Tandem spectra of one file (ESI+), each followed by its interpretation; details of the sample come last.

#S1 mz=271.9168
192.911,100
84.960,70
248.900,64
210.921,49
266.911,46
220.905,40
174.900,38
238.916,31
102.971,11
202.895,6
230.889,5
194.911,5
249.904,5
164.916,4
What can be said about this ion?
Reads as inorganic or metal-containing ion. Estimated probability 0.80. RT = 7.9 min

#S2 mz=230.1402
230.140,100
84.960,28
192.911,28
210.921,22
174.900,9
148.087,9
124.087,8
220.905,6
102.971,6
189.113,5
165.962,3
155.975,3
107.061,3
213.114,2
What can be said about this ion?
Ion formula probably C12H16N5+. RT = 7.9 min

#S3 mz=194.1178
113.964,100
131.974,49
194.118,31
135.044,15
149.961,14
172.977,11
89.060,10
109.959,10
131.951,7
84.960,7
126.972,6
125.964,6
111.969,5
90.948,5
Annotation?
Ion formula probably C11H16NO2+. Much of the strong signal is not assigned to this ion. RT = 7.9 min

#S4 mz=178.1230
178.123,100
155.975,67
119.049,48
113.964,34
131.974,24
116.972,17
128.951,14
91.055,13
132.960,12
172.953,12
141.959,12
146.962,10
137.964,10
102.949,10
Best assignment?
Ion formula probably C11H16NO+. Much of the strong signal is not assigned to this ion. RT = 7.9 min

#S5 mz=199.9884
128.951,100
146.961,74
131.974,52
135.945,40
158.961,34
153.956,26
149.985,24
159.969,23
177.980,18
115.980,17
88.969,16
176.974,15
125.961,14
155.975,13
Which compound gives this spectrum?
Reads as inorganic or metal-containing ion. Estimated probability 0.80. RT = 7.9 min

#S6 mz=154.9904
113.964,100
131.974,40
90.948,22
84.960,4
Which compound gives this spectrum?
Reads as inorganic or metal-containing ion. Estimated probability 0.80. RT = 7.9 min

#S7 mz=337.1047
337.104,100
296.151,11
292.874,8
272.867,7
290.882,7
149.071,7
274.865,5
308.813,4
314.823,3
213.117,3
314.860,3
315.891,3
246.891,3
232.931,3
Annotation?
Composition C18H18NaO5+; not identified further. This scan alone may not settle the call. RT = 7.9 min

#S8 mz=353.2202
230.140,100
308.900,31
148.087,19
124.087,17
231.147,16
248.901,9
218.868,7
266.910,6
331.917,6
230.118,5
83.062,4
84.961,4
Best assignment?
Probably not a sample metabolite as such: magnesium adduct ion, MgC13H35N3O4S+. Estimated probability 0.71. RT = 7.9 min

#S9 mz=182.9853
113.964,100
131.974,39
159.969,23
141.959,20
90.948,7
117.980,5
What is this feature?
Reads as inorganic or metal-containing ion. Estimated probability 0.80. RT = 7.9 min

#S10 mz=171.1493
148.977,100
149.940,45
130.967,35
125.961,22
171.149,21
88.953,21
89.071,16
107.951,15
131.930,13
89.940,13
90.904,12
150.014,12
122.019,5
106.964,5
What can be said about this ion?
Ion formula probably C9H19N2O+. This spectrum alone may not be enough to confirm it. Much of the strong signal is not assigned to this ion. RT = 7.9 min

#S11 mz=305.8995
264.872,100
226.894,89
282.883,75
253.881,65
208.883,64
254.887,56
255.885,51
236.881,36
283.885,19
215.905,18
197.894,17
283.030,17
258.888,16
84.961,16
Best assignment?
Reads as inorganic or metal-containing ion. Estimated probability 0.80. RT = 8.0 min

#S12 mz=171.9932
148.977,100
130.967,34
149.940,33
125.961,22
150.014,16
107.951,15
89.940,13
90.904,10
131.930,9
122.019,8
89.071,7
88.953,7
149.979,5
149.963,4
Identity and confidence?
Reads as inorganic or metal-containing ion. Estimated probability 0.80. RT = 8.0 min

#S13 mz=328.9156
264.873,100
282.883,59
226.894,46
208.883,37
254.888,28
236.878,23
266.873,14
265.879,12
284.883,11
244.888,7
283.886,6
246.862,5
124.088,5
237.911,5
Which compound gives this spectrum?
Reads as inorganic or metal-containing ion. Estimated probability 0.80. RT = 8.0 min

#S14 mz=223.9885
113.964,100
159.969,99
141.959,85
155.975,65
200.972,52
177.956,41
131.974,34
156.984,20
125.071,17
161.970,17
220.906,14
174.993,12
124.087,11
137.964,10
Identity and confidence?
Reads as inorganic or metal-containing ion. Estimated probability 0.80. RT = 8.0 min

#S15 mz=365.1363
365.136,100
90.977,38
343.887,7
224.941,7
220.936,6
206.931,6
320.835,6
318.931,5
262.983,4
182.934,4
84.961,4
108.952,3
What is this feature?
Ion formula probably C20H22NaO5+. This ion alone may not settle the call. RT = 8.0 min

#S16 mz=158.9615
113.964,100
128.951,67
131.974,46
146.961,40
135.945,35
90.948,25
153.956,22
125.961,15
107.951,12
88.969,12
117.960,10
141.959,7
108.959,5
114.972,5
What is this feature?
Reads as inorganic or metal-containing ion. Estimated probability 0.80. RT = 8.0 min

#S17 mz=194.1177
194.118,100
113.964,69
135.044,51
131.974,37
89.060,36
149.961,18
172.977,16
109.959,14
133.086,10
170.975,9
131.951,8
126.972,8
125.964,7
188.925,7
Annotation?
Ion formula probably C11H16NO2+. RT = 8.0 min

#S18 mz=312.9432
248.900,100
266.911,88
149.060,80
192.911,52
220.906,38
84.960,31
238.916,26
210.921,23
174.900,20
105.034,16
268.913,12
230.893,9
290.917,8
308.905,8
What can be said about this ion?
Reads as inorganic or metal-containing ion. Estimated probability 0.80. RT = 8.0 min

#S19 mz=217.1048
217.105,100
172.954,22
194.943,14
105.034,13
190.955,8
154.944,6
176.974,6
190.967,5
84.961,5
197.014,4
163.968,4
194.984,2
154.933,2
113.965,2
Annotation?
Reads as inorganic or metal-containing ion. Estimated probability 0.80. RT = 8.0 min

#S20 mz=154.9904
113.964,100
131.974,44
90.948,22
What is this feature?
Reads as inorganic or metal-containing ion. Estimated probability 0.80. RT = 8.0 min

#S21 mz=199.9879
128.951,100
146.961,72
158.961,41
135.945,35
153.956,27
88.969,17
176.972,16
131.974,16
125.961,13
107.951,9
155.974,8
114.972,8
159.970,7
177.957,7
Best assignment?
Reads as inorganic or metal-containing ion. Estimated probability 0.80. RT = 8.0 min

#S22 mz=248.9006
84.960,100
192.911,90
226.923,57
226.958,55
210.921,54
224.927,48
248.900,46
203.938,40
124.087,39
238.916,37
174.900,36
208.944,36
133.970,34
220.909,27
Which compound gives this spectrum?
Reads as inorganic or metal-containing ion. Estimated probability 0.80. RT = 8.0 min

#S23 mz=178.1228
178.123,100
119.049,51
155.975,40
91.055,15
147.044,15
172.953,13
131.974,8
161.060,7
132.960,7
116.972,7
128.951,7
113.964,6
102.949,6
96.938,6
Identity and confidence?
Ion formula probably C11H16NO+. RT = 8.0 min

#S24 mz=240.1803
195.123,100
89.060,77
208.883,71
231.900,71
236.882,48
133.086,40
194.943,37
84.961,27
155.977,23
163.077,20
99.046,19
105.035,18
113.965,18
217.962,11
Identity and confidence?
Ion formula probably C10H26NO5+. This scan alone may not settle the call. Much of the strong signal is not assigned to this ion. RT = 8.0 min

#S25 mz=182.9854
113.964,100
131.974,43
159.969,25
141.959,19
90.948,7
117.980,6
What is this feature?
Reads as inorganic or metal-containing ion. Estimated probability 0.80. RT = 8.0 min

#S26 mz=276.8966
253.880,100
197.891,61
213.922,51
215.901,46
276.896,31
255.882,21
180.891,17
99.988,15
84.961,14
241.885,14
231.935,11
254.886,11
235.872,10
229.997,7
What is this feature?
Reads as inorganic or metal-containing ion. Estimated probability 0.80. RT = 8.0 min

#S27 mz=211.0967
149.060,100 (C9H9O2+ loss of C2H6O2)
105.034,71 (C7H5O+ loss of C4H10O3)
150.065,14
99.044,13 (C5H7O2+ loss of C6H8O2)
95.050,10 (C6H7O+ loss of C5H8O3)
200.921,9
193.933,8
84.961,7
106.038,7
153.093,7
133.103,6
113.965,6
109.066,6
109.103,6
Identity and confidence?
[M+H]+ of C11H14O4; best candidate, uncertain: 2-(2-Hydroxyethoxy)ethyl benzoate, O=C(OCCOCCO)c1ccccc1. Estimated probability 0.66. RT = 8.0 min.
Structure candidates for C11H14O4 [M+H]+, most likely first: 2-(2-Hydroxyethoxy)ethyl benzoate, O=C(OCCOCCO)c1ccccc1: 0.66 | none of these: 0.34

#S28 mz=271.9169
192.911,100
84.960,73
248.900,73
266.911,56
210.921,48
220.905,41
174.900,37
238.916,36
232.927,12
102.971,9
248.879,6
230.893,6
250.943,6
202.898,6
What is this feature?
Reads as inorganic or metal-containing ion. Estimated probability 0.80. RT = 8.0 min

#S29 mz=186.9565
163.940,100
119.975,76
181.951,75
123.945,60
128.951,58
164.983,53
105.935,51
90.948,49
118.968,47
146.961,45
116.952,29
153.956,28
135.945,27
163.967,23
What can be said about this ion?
Reads as inorganic or metal-containing ion. Estimated probability 0.80. RT = 8.1 min

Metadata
Organism: Homo sapiens
Instrument: Q Exactive
Preparation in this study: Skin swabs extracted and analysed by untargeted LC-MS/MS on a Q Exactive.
Material: skin swab
Data set: MS Person Group 2
